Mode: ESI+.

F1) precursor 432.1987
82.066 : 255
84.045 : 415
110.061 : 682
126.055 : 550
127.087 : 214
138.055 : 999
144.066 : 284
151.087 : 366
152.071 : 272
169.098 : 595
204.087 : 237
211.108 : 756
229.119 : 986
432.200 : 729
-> Neutral losses: C8H13NO5 to 229.119. By mass alone: 152.071 C8H10NO2+, 151.087 C8H11N2O+, 144.066 C6H10NO3+, 138.055 C7H8NO2+, 127.087 C6H11N2O+, 126.055 C6H8NO2+, 110.061 C6H8NO+, 84.045 C4H6NO+, 82.066 C5H8N+. Often a marker: 84.045 (glutamate or glutamine fragment); isomers are possible. Formula candidates: C18H30N3O9+ 0.50. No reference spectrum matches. Observed at 0.5 min.

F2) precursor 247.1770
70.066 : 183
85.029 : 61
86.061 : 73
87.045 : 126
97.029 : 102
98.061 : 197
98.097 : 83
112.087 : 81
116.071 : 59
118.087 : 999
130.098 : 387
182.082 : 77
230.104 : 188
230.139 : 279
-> By mass alone: 130.098 C5H12N3O+, 118.087 C5H12NO2+, 116.071 C5H10NO2+, 112.087 C5H10N3+, 98.097 C6H12N+, 98.061 C5H8NO+, 86.061 C4H8NO+, 70.066 C4H8N+. Often a marker: 70.066 (proline immonium); isomers are possible. Formula candidates: C10H23N4O3+ 0.36. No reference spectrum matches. Observed at 0.7 min.

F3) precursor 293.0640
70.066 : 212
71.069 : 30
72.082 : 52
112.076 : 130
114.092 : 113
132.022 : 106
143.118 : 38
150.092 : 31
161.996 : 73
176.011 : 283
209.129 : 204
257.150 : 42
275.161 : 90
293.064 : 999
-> By mass alone: 114.092 C6H12NO+, 112.076 C6H10NO+, 72.082 C4H10N+, 70.066 C4H8N+. Often a marker: 70.066 (proline immonium); isomers are possible. No confident formula. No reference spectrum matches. Observed at 0.6 min.

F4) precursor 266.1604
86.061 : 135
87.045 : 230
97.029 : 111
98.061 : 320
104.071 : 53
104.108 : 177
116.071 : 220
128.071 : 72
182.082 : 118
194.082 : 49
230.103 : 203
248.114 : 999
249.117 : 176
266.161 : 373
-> The ion is C11H24NO6+. Observed at 0.6 min.

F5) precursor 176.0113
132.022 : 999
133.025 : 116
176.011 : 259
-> Ion formula probably C7H7KNO2+. This ion alone may not settle the call. Confidence 0.83. Observed at 0.6 min.
Annotated peaks: 176.011 C7H7KNO2+ (precursor) | 132.022 C6H7KN+ (loss of CO2)

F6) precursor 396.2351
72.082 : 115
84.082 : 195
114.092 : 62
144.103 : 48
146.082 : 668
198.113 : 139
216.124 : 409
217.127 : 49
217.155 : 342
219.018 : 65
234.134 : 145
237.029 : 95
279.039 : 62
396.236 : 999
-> By mass alone: 146.082 C6H12NO3+, 144.103 C7H14NO2+, 114.092 C6H12NO+, 84.082 C5H10N+, 72.082 C4H10N+. Often a marker: 84.082 (lysine or pipecolate immonium); isomers are possible. Formula candidates: C16H34N3O8+ 0.19. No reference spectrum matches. Observed at 0.6 min.

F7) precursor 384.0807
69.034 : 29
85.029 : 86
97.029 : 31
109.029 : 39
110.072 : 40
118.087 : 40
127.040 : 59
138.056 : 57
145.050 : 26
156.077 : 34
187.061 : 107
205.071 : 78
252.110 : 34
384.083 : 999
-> Formula candidates: C11H19N3O10P+ 0.62. Top candidate: [M+H]+ of C11H18N3O10P. Assuming C11H19N3O10P+: assigned ions: 205.071 C8H13O6+, 187.061 C8H11O5+, 156.077 C6H10N3O2+, 145.050 C6H9O4+, 138.056 C7H8NO2+, 127.040 C6H7O3+, 118.087 C5H12NO2+, 110.072 C5H8N3+, 109.029 C6H5O2+, 97.029 C5H5O2+, 85.029 C4H5O2+, 69.034 C4H5O+. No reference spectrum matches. Observed at 0.7 min.

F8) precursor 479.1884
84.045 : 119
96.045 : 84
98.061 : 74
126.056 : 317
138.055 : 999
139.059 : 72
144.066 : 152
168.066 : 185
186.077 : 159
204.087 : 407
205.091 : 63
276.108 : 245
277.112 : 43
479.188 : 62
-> Likely (NAG)(NAM)-None, CC(=O)NC1C(OC2C(CO)OC(O)C(NC(C)=O)C2OC(C)C(=O)O)OC(CO)C(O)C1O or a close isomer (C19H32N2O13, [M+H-H2O]+). Likely class: Organooxygen compounds. Confidence 0.81. Observed at 0.4 min.
Ranked candidates: (NAG)(NAM)-None, CC(=O)NC1C(OC2C(CO)OC(O)C(NC(C)=O)C2OC(C)C(=O)O)OC(CO)C(O)C1O as [M+H-H2O]+: 0.24 | (NAG)(anNAM)-None, CC(=O)NC1C(OC2C3COC(O3)C(NC(C)=O)C2OC(C)C(=O)O)OC(CO)C(O)C1O as [M+H]+: 0.07 | beta-MurNAc-(1->4)-GlcpNAc, CC(=O)NC1C(O)OC(CO)C(OC2OC(CO)C(O)C(OC(C)C(=O)O)C2NC(C)=O)C1O as [M+H-H2O]+: 0.07 | CC(=O)NC1C(OC(=O)C(C)OC2C(O)C(CO)OC(O)C2NC(C)=O)OC(CO)C(O)C1O as [M+H-H2O]+: 0.03 | other: 0.59
Annotated peaks: 479.188 C19H31N2O12+ (precursor) | 276.108 C11H18NO7+ | 204.087 C8H14NO5+ | 186.077 C8H12NO4+ | 168.066 C8H10NO3+ | 144.066 C6H10NO3+ | 138.055 C7H8NO2+ | 126.056 C6H8NO2+ | 98.061 C5H8NO+ | 96.045 C5H6NO+ | 84.045 C4H6NO+

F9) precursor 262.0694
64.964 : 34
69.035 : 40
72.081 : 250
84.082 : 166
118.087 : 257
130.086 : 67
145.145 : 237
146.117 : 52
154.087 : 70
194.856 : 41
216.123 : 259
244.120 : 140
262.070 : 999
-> Ion formula probably C8H17KNO6+. This ion alone may not settle the call. Confidence 0.66. Observed at 0.6 min.
Annotated peaks: 262.070 C8H17KNO6+ (precursor) | 154.087 C8H12NO2+ | 130.086 C6H12NO2+ | 118.087 C5H12NO2+ | 84.082 C5H10N+ | 72.081 C4H10N+ | 69.035 C4H5O+

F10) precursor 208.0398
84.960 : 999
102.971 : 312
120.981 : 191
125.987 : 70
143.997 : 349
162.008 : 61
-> Probably not a sample metabolite as such: calcium adduct ion, CaC7H10N3O2+. Confidence 0.80. Observed at 0.6 min.

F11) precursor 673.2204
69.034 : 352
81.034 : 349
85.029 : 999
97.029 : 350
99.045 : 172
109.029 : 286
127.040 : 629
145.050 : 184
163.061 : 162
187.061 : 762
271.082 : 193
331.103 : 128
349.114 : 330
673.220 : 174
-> Likely formula C26H40O20 ([M+H]+, ion C26H41O20+). Confidence 0.75. Observed at 0.5 min.
Annotated peaks: 673.220 C26H41O20+ (precursor) | 349.114 C14H21O10+ | 331.103 C14H19O9+ | 271.082 C12H15O7+ | 187.061 C8H11O5+ | 163.061 C6H11O5+ | 145.050 C6H9O4+ | 127.040 C6H7O3+ | 109.029 C6H5O2+ | 99.045 C5H7O2+ | 97.029 C5H5O2+ | 85.029 C4H5O2+ | 81.034 C5H5O+ | 69.034 C4H5O+

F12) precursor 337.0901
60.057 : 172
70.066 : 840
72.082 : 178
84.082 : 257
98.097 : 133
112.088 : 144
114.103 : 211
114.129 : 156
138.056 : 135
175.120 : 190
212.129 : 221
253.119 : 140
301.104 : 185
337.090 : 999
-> By mass alone: 138.056 C7H8NO2+, 114.129 C7H16N+, 114.103 C5H12N3+, 112.088 C5H10N3+, 98.097 C6H12N+, 84.082 C5H10N+, 70.066 C4H8N+. Often a marker: 84.082 (lysine or pipecolate immonium), 70.066 (proline immonium); isomers are possible. No confident formula. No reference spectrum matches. Observed at 0.7 min.

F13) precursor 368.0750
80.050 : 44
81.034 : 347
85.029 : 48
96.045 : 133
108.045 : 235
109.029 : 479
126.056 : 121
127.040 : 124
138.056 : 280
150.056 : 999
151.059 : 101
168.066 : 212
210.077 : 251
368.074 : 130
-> Ion formula probably C14H19KNO8+. Confidence 0.68. Observed at 0.5 min.
Ranked candidates for C14H19NO8 [M+K]+: CC(=O)OCC1OC2OC(C)=NC2C(OC(C)=O)C1OC(C)=O: 0.31 | CC(=O)NC1=COC(COC(C)=O)C(OC(C)=O)C1OC(C)=O: 0.10 | CC(=O)OCC(OC(C)=O)C1OC2OC(C)=NC2C1OC(C)=O: 0.03 | other: 0.56
Annotated peaks: 368.074 C14H19KNO8+ (precursor) | 210.077 C10H12NO4+ | 168.066 C8H10NO3+ | 150.056 C8H8NO2+ | 138.056 C7H8NO2+ | 127.040 C6H7O3+ | 126.056 C6H8NO2+ | 109.029 C6H5O2+ | 108.045 C6H6NO+ | 96.045 C5H6NO+ | 85.029 C4H5O2+ | 81.034 C5H5O+ | 80.050 C5H6N+

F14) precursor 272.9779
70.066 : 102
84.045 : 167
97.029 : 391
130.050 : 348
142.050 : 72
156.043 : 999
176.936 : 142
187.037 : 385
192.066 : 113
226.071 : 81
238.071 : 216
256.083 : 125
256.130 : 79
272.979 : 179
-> By mass alone: 70.066 C4H8N+. No confident formula. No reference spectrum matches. Observed at 0.7 min.

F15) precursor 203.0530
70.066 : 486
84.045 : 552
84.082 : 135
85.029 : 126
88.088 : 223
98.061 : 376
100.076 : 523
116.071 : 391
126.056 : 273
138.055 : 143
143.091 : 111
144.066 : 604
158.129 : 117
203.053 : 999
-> By mass alone: 138.055 C7H8NO2+, 126.056 C6H8NO2+, 98.061 C5H8NO+, 84.045 C4H6NO+. Often a marker: 84.045 (glutamate or glutamine fragment); isomers are possible. No confident formula. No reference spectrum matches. Observed at 0.7 min.

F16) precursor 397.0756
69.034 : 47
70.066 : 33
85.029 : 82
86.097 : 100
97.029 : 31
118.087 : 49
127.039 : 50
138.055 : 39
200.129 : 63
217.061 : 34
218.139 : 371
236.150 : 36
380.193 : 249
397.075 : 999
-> By mass alone: 138.055 C7H8NO2+, 127.039 C6H7O3+, 118.087 C5H12NO2+, 97.029 C5H5O2+, 86.097 C5H12N+, 85.029 C4H5O2+, 70.066 C4H8N+, 69.034 C4H5O+. Often a marker: 86.097 (leucine or isoleucine immonium); isomers are possible. No confident formula. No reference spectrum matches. Observed at 0.7 min.

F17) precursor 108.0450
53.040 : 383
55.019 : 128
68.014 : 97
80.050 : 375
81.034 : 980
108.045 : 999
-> Neutral losses: HCN to 81.034, CO to 80.050. By mass alone: 81.034 C5H5O+, 80.050 C5H6N+. No confident formula. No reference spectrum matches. Observed at 0.7 min.

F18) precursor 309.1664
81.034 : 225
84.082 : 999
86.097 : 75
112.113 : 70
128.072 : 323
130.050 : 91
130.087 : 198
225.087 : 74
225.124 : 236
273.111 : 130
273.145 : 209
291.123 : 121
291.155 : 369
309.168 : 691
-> Likely fructosyl-lysine, NC(CCCCNCC(=O)C(O)C(O)C(O)CO)C(=O)O (C12H24N2O7, [M+H]+). Likely class: Carboxylic acids and derivatives. Confidence 0.76. Observed at 0.6 min.
Ranked candidates for C12H24N2O7 [M+H]+: fructosyl-lysine, NC(CCCCNCC(=O)C(O)C(O)C(O)CO)C(=O)O: 0.76 | other: 0.24
Annotated peaks: 309.168 C12H25N2O7+ (precursor) | 273.145 C12H21N2O5+ (loss of 2 H2O) | 225.124 C11H17N2O3+ (loss of CH8O4) | 130.087 C6H12NO2+ from *CCCCC(N)C(=O)O | 130.050 C5H8NO3+ | 128.072 C6H10NO2+ | 112.113 C7H14N+ | 86.097 C5H12N+ | 84.082 C5H10N+ | 81.034 C5H5O+

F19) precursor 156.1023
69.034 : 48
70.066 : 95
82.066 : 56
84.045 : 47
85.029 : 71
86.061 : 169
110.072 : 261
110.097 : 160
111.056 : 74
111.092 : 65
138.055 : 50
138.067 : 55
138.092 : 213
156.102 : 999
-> Likely formula C8H13NO2 ([M+H]+, ion C8H14NO2+). Confidence 0.82. Observed at 0.7 min.
Annotated peaks: 156.102 C8H14NO2+ (precursor) | 138.092 C8H12NO+ (loss of H2O) | 110.097 C7H12N+ (loss of CH2O2) | 86.061 C4H8NO+ (loss of C4H6O) | 85.029 C4H5O2+ (loss of C4H9N) | 84.045 C4H6NO+ (loss of C4H8O) | 82.066 C5H8N+ (loss of C3H6O2) | 70.066 C4H8N+ (loss of C4H6O2) | 69.034 C4H5O+ (loss of C4H9NO)

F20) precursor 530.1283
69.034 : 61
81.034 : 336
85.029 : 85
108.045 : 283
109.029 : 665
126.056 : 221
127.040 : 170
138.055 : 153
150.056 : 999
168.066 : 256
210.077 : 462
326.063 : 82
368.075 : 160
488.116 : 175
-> Formula candidates: C29H24NO7S+ 0.55. Top candidate: [M+H]+ of C29H23NO7S. Assuming C29H24NO7S+: peaks explained: 368.075 C23H14NO2S+, 210.077 C10H12NO4+, 168.066 C8H10NO3+, 150.056 C8H8NO2+, 138.055 C7H8NO2+, 127.040 C6H7O3+, 126.056 C6H8NO2+, 109.029 C6H5O2+, 108.045 C6H6NO+, 85.029 C4H5O2+, 81.034 C5H5O+, 69.034 C4H5O+. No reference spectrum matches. Observed at 0.5 min.

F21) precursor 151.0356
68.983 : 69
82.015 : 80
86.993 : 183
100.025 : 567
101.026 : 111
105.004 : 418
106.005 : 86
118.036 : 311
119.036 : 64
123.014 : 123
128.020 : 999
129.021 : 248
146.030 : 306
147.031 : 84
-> Probably not a sample metabolite as such: magnesium adduct ion, MgC5H7N2O2+. Confidence 0.79. Observed at 0.6 min.

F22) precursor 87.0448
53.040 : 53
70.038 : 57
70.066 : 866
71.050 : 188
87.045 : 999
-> By mass alone: 71.050 C4H7O+. No confident formula. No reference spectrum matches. Observed at 0.7 min.

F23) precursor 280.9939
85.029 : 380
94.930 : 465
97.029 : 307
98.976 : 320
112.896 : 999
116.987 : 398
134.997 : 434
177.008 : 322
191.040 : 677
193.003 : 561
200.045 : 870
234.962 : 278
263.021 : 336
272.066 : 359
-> Likely inorganic or metal-containing ion. A better scan would help confirm this. Confidence 0.78. Observed at 0.6 min.

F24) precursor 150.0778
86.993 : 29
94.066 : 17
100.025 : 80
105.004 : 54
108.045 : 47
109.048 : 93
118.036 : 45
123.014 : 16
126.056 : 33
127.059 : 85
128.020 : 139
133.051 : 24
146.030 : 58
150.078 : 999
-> Ion formula probably C6H8N5+. This spectrum alone may not be enough to confirm it. Observed at 0.7 min.

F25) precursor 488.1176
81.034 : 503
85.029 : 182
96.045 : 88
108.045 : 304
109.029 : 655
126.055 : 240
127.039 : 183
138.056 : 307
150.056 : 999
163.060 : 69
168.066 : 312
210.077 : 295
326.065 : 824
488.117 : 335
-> Neutral losses: C6H10O5 to 326.065. By mass alone: 168.066 C8H10NO3+, 138.056 C7H8NO2+, 127.039 C6H7O3+, 109.029 C6H5O2+, 108.045 C6H6NO+, 96.045 C5H6NO+, 85.029 C4H5O2+, 81.034 C5H5O+. Formula candidates: C21H23NNaO11+ 0.28. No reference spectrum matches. Observed at 0.5 min.

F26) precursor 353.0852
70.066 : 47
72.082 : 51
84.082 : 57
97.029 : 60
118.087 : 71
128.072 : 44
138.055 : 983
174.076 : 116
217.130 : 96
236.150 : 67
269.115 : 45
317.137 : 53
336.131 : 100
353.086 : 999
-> By mass alone: 138.055 C7H8NO2+, 118.087 C5H12NO2+, 97.029 C5H5O2+, 84.082 C5H10N+, 72.082 C4H10N+. No confident formula. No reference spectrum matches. Observed at 0.7 min.

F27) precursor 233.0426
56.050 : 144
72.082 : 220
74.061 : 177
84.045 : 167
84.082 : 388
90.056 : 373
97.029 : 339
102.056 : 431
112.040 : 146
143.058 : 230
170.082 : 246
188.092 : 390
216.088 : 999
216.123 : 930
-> By mass alone: 112.040 C5H6NO2+, 102.056 C4H8NO2+, 97.029 C5H5O2+, 90.056 C3H8NO2+, 84.082 C5H10N+, 84.045 C4H6NO+, 74.061 C3H8NO+, 72.082 C4H10N+. Often a marker: 84.082 (lysine or pipecolate immonium), 84.045 (glutamate or glutamine fragment); isomers are possible. No confident formula. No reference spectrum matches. Observed at 0.7 min.

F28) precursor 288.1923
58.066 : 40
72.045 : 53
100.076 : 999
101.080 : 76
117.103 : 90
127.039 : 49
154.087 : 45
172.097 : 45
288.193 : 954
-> Likely N1-acetyl,N8-succinylspermidine, CC(=O)NCCCNCCCCNC(=O)CCC(=O)O (C13H25N3O4, [M+H]+). Confidence 0.73. Observed at 0.7 min.
Ranked candidates for C13H25N3O4 [M+H]+: N1-acetyl,N8-succinylspermidine, CC(=O)NCCCNCCCCNC(=O)CCC(=O)O: 0.73 | N1-succinyl,N8-acetylspermidine, CC(=O)NCCCCNCCCNC(=O)CCC(=O)O: 0.06 | other: 0.21
Annotated peaks: 288.193 C13H26N3O4+ (precursor) | 172.097 C8H14NO3+ from *CCCCNC(=O)CCC(=O)O | 154.087 C8H12NO2+ | 127.039 C6H7O3+ | 117.103 C5H13N2O+ from *NCCCNC(C)=O | 100.076 C5H10NO+ from *CCCNC(C)=O | 72.045 C3H6NO+ | 58.066 C3H8N+

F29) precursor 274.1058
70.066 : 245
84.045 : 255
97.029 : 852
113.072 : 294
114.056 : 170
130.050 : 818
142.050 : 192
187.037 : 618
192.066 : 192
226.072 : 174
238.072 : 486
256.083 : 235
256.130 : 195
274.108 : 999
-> By mass alone: 142.050 C6H8NO3+, 130.050 C5H8NO3+, 114.056 C5H8NO2+, 113.072 C5H9N2O+, 97.029 C5H5O2+, 84.045 C4H6NO+, 70.066 C4H8N+. Often a marker: 84.045 (glutamate or glutamine fragment), 70.066 (proline immonium); isomers are possible. No confident formula. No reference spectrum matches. Observed at 0.7 min.

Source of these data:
Organism or sample type: Cyrtopodium glutiniferum
Mass spectrometer: Q Exactive Plus
Preparation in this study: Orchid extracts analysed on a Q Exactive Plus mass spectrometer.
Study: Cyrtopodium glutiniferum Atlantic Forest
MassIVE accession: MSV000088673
